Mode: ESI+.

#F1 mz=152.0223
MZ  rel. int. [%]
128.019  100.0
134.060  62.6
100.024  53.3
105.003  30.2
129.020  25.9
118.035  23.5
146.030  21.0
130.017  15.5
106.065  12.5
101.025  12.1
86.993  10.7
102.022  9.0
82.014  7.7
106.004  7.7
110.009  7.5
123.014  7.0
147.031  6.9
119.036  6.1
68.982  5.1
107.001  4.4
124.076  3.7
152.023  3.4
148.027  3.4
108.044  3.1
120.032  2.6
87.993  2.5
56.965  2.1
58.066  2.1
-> Mass differences fit H2S to 118.035. No formula scored well. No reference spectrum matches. tR 0.3 min.

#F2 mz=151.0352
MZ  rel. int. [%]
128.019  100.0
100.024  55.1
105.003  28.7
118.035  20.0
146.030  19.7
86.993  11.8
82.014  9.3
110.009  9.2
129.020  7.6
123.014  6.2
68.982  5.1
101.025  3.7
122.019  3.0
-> Reads as magnesium adduct ion (MgC5H7N2O2+). tR 0.2 min.

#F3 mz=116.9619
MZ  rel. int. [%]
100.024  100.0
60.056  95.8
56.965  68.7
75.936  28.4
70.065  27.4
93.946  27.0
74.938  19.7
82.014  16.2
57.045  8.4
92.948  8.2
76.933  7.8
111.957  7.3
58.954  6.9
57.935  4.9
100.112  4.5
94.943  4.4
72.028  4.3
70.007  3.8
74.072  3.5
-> Likely inorganic or metal-containing ion. A better scan would help confirm this. tR 0.2 min.

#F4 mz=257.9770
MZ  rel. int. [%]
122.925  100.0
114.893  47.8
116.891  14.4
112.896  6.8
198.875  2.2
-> Likely inorganic or metal-containing ion. tR 0.3 min.

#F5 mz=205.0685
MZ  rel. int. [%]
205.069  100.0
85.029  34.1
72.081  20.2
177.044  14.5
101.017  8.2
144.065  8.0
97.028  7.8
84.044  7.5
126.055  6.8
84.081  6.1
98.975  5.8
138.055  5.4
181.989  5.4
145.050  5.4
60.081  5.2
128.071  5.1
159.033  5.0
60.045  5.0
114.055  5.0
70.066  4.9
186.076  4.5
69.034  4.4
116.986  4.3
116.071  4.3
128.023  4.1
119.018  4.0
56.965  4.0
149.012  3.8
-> Small ions: 138.055 C7H8NO2+, 128.071 C6H10NO2+, 126.055 C6H8NO2+, 114.055 C5H8NO2+, 84.081 C5H10N+, 84.044 C4H6NO+, 70.066 C4H8N+, 69.034 C4H5O+, 60.045 C2H6NO+. No formula scored well. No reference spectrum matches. tR 0.3 min.

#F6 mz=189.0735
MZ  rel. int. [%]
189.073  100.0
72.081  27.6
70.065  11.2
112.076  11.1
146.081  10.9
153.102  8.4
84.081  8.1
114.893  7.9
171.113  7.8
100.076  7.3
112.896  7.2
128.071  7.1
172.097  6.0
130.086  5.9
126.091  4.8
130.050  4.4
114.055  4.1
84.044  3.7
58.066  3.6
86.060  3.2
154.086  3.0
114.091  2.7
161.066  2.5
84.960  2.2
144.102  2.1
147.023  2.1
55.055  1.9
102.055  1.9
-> Small ions: 130.050 C5H8NO3+, 114.055 C5H8NO2+, 112.076 C6H10NO+, 86.060 C4H8NO+, 84.081 C5H10N+, 84.044 C4H6NO+, 70.065 C4H8N+, 58.066 C3H8N+. No formula scored well. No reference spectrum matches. tR 0.3 min.

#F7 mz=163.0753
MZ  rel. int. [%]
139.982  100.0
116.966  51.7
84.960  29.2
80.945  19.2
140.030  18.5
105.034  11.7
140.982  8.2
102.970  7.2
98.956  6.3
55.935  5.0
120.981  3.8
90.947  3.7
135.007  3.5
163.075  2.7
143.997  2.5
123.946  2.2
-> Composition C10H11O2+; not identified further. Much of the strong signal is not assigned to this ion. tR 0.2 min.

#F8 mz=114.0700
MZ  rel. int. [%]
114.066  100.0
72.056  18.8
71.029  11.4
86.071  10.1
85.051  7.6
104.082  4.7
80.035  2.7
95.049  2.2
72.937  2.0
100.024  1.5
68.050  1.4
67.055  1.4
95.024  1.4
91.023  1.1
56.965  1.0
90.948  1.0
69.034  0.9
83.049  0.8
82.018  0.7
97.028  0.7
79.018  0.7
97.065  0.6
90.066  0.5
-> No formula scored well. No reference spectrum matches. tR 0.3 min.

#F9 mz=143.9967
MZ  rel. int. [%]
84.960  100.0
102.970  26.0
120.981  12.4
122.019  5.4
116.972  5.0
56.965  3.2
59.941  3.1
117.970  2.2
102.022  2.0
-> Reads as calcium adduct ion (CaC4H5N2Na+). tR 0.2 min.

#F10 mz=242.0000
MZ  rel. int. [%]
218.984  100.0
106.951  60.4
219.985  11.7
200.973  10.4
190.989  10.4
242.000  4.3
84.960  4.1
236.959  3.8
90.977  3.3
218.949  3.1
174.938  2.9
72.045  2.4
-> Likely inorganic or metal-containing ion. tR 0.2 min.

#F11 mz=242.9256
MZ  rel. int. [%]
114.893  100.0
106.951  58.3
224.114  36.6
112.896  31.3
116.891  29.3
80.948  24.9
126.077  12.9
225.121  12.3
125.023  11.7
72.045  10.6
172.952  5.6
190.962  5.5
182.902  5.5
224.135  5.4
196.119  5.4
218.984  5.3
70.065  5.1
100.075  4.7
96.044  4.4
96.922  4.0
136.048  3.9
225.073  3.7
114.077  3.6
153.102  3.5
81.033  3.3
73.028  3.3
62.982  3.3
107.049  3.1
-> Likely inorganic or metal-containing ion. A better scan would help confirm this. tR 0.3 min.

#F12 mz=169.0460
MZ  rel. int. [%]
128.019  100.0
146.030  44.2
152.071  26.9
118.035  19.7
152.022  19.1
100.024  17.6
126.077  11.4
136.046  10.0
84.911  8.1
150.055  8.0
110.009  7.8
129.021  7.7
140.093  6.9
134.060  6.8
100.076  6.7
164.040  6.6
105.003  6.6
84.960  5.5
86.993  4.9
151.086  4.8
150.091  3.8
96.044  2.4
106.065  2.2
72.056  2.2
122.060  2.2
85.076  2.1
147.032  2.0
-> Reads as magnesium adduct ion (MgC5H9N2O3+). tR 0.3 min.

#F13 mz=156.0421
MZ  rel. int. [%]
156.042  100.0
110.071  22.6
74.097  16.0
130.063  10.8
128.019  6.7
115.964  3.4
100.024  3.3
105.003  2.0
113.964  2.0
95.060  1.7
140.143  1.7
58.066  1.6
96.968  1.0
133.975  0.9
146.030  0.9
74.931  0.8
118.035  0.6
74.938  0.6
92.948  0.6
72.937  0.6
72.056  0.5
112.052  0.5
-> Ion formula probably C3H11NO4P+. The call may need more than this one scan. tR 0.2 min.

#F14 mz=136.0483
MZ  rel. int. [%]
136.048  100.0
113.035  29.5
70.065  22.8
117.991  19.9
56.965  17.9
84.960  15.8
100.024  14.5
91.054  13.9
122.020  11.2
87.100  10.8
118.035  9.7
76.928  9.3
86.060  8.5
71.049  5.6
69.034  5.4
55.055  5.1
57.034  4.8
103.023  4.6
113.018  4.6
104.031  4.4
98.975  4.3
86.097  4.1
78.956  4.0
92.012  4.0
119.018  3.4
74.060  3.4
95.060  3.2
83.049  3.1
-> Small ions: 83.049 C5H7O+, 71.049 C4H7O+, 69.034 C4H5O+, 57.034 C3H5O+. No formula scored well. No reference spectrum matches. tR 0.3 min.

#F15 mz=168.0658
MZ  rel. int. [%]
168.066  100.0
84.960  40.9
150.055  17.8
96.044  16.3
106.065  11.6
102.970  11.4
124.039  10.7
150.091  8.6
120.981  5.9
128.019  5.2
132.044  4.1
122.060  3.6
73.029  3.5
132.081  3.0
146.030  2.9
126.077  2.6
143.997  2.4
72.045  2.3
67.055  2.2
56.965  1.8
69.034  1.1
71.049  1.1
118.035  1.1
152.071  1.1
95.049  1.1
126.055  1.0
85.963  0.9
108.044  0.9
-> Ion formula probably C8H10NO3+. tR 0.3 min.

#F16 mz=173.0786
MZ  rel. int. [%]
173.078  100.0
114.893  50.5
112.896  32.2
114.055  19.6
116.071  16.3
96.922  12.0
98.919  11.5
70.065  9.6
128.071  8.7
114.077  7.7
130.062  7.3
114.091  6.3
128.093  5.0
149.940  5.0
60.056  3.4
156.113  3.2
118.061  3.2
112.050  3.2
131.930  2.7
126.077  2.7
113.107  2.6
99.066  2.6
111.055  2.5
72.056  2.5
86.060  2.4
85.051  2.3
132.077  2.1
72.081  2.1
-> Small ions: 128.071 C6H10NO2+, 116.071 C5H10NO2+, 114.055 C5H8NO2+, 112.050 C4H6N3O+, 99.066 C3H7N4+, 70.065 C4H8N+. No formula scored well. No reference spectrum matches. tR 0.3 min.

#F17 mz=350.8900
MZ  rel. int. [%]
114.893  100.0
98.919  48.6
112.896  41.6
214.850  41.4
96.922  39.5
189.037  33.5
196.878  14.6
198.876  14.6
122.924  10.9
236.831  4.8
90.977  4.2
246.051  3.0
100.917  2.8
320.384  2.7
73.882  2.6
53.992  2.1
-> Likely inorganic or metal-containing ion. tR 0.2 min.

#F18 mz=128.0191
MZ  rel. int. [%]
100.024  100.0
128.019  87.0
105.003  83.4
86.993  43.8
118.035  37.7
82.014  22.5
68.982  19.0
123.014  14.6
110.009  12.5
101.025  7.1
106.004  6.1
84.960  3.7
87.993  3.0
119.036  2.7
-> Reads as magnesium adduct ion (MgC3H6NO3+). tR 0.2 min.

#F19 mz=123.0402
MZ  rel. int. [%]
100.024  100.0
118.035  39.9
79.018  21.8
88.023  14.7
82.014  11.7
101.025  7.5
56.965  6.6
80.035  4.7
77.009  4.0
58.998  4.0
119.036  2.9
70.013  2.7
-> Reads as magnesium adduct ion (MgC4H7N2O+). A better scan would help confirm this. tR 0.2 min.

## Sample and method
Organism or sample type: Homo sapiens
Instrument: Q Exactive
Preparation in this study: C18 reversed-phase UHPLC, positive mode, Thermo Q-Exactive; 5 µL injection.
Study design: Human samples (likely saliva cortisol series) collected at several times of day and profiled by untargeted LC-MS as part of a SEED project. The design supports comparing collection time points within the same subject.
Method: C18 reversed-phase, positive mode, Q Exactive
Time: 16:00
Data set: SEED - - part 1 Jan 2018
Repository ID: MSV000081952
